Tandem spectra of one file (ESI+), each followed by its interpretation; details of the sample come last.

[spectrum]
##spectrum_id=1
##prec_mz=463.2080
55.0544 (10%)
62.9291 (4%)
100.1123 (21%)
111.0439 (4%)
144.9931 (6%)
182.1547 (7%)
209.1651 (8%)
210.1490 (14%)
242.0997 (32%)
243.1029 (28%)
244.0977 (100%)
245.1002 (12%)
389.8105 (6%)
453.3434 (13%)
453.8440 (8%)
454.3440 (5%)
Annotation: Tentative composition C18H34N2NaO10+. What was isolated is the M+2 isotope of that ion. (p = 0.80). RT = 8.4 min Collision energy 53.

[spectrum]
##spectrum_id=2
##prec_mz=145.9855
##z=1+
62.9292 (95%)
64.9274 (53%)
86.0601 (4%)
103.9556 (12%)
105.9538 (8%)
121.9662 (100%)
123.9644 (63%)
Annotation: Reads as inorganic or metal-containing ion. (p = 0.80). RT = 8.5 min Collision energy 53.

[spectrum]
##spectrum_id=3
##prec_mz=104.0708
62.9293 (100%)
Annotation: Tentative composition C4H10NO2+. This ion alone may not settle the call. Much of the strong signal is not assigned to this ion. The spectrum may be mixed. RT = 8.5 min Collision energy 53.

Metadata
Acquired on: Thermo Q Exactive Orbitrap
Study design: Ovarian cancer cell lines OVCAR-5 and CaOV3 and their carboplatin-resistant derivatives were compared by untargeted metabolomics to find features of chemoresistance. Media-only controls, extraction blanks and pooled QCs were also run.
Sample metadata: run type: pooled QC; method: MS/MS positive mode; chromatography: HILIC; SeQuant ZIC-pHILIC (150 x 4.2 mm, 5 um); material: Cultured cells
Dataset: Chemoresistant Cancer Cell Lines are Characterized by Migratory, Amino Acid Metabolism, Protein Catabolism and IFN1 Signalling Perturbations
Accession: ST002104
